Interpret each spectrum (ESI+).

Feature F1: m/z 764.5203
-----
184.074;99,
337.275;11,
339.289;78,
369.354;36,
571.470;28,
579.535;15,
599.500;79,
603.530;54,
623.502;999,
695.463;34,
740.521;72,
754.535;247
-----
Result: Ion formula C43H75NO8P+; adduct and structure open. RT 360 s.

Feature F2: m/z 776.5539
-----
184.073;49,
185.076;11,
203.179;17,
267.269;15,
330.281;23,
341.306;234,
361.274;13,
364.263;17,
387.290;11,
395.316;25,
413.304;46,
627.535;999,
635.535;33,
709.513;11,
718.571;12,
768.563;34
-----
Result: Best ion formula, uncertain: C45H79NO7P+. Likely class: Glycerophospholipids. (p = 0.71). RT 416 s.
Peak formulas, by exact mass: m/z 184.073 C5H15NO4P+ | m/z 341.306 C21H41O3+ | m/z 627.535 C41H71O4+

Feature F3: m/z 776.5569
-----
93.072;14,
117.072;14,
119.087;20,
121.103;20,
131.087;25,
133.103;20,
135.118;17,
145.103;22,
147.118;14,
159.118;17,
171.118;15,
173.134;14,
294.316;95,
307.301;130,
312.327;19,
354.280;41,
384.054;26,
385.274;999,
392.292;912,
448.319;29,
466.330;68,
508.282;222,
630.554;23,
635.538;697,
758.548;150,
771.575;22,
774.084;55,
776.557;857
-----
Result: A weak lead: PE O-40:7, C45H78NO7P, [M+H]+. (p = 0.50). RT 426 s.
Peak formulas, by exact mass: m/z 294.316 C20H40N+ | m/z 307.301 C21H39O+ | m/z 392.292 C20H43NO4P+ | m/z 508.282 C27H43NO6P+ | m/z 758.548 C45H77NO6P+ loss of H2O | m/z 776.557 C45H79NO7P+ precursor

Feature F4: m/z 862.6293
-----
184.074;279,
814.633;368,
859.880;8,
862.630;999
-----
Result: Best ion formula, uncertain: C50H89NO8P+. RT 437 s.

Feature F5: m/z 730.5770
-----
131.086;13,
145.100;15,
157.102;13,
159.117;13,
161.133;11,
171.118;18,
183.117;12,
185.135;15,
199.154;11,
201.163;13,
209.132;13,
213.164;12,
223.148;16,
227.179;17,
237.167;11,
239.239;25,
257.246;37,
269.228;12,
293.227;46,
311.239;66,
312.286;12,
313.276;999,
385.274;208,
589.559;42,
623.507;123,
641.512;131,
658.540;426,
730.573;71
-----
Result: Tentative formulas, best first: C41H80NO9+ (score 0.28, explains 91%); C48H76NO4+ (score 0.19, explains 91%). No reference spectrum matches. RT 441 s.

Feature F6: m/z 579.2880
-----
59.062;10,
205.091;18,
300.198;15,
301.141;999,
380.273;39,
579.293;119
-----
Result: Best ion formula, uncertain: C32H44NaO8+. A better scan would help confirm this. (p = 0.72). RT 448 s.
Peak formulas, by exact mass: m/z 301.141 C16H22NaO4+ | m/z 579.293 C32H44NaO8+ precursor

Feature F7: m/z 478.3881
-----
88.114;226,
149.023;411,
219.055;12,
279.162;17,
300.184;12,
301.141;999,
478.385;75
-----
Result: Best ion formula, uncertain: C29H52NO4+. This spectrum alone may not be enough to confirm it. Much of the strong signal is not assigned to this ion. RT 454 s.

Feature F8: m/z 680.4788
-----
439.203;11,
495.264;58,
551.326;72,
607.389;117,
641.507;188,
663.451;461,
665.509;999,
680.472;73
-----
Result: Ion formula C42H67NO4P+; adduct and structure open. Much of the strong signal is not assigned to this ion. RT 462 s.

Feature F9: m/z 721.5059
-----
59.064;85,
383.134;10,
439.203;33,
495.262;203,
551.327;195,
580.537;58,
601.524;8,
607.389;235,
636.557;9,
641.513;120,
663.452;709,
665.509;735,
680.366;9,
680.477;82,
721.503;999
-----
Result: Best ion formula, uncertain: C44H70N2O4P+. Another ion of the same compound would help confirm this. (p = 0.87). RT 462 s.
Peak formulas, by exact mass: m/z 439.203 C26H32O4P+ | m/z 551.327 C34H48O4P+ | m/z 607.389 C38H56O4P+ | m/z 663.452 C42H64O4P+ loss of C2H6N2 | m/z 665.509 C43H70O3P+ loss of CN2O | m/z 680.477 C42H67NO4P+ loss of C2H3N | m/z 721.503 C44H70N2O4P+ precursor

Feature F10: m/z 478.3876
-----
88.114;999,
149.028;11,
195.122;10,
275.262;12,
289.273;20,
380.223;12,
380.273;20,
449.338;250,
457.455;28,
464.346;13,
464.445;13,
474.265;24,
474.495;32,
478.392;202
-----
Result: Best ion formula, uncertain: C29H52NO4+. A better scan would help confirm this. Much of the strong signal is not assigned to this ion. RT 464 s.

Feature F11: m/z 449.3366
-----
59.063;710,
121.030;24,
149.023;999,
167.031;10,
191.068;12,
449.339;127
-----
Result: Best ion formula, uncertain: C31H45O2+. Possibly formed in the source. Much of the strong signal is not assigned to this ion. RT 492 s.

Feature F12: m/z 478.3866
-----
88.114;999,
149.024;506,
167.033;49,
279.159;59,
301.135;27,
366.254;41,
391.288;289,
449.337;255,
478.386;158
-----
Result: Ion formula C29H52NO4+; adduct and structure open. A better scan would help confirm this. Much of the strong signal is not assigned to this ion. RT 516 s.

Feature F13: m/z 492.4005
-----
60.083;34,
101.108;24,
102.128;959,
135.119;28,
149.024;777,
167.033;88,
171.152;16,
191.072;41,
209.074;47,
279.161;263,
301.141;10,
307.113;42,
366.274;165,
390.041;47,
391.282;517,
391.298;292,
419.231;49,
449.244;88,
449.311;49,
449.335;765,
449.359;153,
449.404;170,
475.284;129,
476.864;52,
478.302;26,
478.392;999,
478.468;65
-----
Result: Best ion formula, uncertain: C30H54NO4+. A better scan would help confirm this. (p = 0.65). RT 516 s.
Peak formulas, by exact mass: m/z 102.128 C6H16N+ | m/z 149.024 C8H5O3+ | m/z 191.072 C11H11O3+ | m/z 279.161 C16H23O4+ | m/z 391.282 C24H39O4+ | m/z 478.392 C29H52NO4+ loss of CH2
Possible structures for C30H53NO4 [M+H]+ (probability): CCCCCCNC(=O)CCC(C)C1CCC2C3C(O)CC4CC(O)CCC4(C)C3CC(O)C12C (0.11) | CCCCCCNC(=O)CCC(C)C1CCC2C3C(O)C(O)C4CC(O)CCC4(C)C3CCC12C (in silico) (0.03) | other (0.86)

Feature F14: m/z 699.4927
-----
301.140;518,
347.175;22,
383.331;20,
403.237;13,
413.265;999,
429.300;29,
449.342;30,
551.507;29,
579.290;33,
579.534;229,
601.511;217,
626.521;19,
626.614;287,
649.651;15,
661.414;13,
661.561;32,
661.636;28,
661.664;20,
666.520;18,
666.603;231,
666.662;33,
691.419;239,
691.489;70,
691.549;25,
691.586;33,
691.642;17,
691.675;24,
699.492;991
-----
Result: A weak lead: PA 34:0, C37H73O8P, [M+Na]+. Another ion of the same compound would help confirm this. (p = 0.55). RT 544 s.
Peak formulas, by exact mass: m/z 413.265 C19H42O7P+ | m/z 579.534 C35H72NaO4+ | m/z 699.492 C37H73NaO8P+ precursor

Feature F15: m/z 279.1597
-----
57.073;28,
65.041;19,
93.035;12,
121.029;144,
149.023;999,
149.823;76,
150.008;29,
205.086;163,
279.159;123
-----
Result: [M+H]+ of C16H22O4; probably Dibutyl phthalate, CCCCOC(=O)c1ccccc1C(=O)OCCCC or a near isomer. Likely class: Benzene and substituted derivatives. (p = 0.75). RT 596 s.
Peak formulas, by exact mass: m/z 121.029 C7H5O2+ | m/z 149.023 C8H5O3+ | m/z 205.086 C12H13O3+ loss of C4H10O | m/z 279.159 C16H23O4+ precursor
Possible structures for C16H22O4 [M+H]+ (probability): Dibutyl phthalate, CCCCOC(=O)c1ccccc1C(=O)OCCCC (0.75) | Diisobutyl phthalate, CC(C)COC(=O)c1ccccc1C(=O)OCC(C)C (0.05) | Dibutyl terephthalate, CCCCOC(=O)c1ccc(C(=O)OCCCC)cc1 (0.03) | other (0.17)

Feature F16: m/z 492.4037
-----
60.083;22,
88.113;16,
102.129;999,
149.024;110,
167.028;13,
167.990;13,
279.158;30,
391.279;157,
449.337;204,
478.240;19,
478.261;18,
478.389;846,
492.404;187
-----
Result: Best ion formula, uncertain: C30H54NO4+. (p = 0.50). RT 597 s.
Peak formulas, by exact mass: m/z 102.129 C6H16N+ | m/z 149.024 C8H5O3+ | m/z 478.389 C29H52NO4+ loss of CH2 | m/z 492.404 C30H54NO4+ precursor

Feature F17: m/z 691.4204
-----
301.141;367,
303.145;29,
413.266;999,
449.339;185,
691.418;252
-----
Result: Best ion formula, uncertain: C40H60NaO8+. A better scan would help confirm this. (p = 0.80). RT 672 s.
Peak formulas, by exact mass: m/z 301.141 C16H22NaO4+ | m/z 413.266 C24H38NaO4+ | m/z 449.339 C29H46NaO2+ | m/z 691.418 C40H60NaO8+ precursor

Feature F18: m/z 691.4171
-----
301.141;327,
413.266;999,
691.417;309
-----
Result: Best ion formula, uncertain: C40H60NaO8+. (p = 0.80). RT 688 s.
Peak formulas, by exact mass: m/z 301.141 C16H22NaO4+ | m/z 413.266 C24H38NaO4+ | m/z 691.417 C40H60NaO8+ precursor

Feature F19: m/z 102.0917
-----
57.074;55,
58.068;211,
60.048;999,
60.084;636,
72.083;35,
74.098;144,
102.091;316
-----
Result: Best ion formula, uncertain: C5H12NO+. RT 710 s.

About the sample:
Species: Mus musculus
Material: retinal tissue
Sex: male
Method: QTOF positive mode
Genotype: ABCA1/ABCG1 double knockout, RPE specific (Tyrosinase Cre)
Time: 1 year old
Project: Metabolomics Workbench ST000681 - GNPS - Retinal tissue knockout to study efflux of cholesterol (AGCA1/G1 double KO - TY and LysM cre)
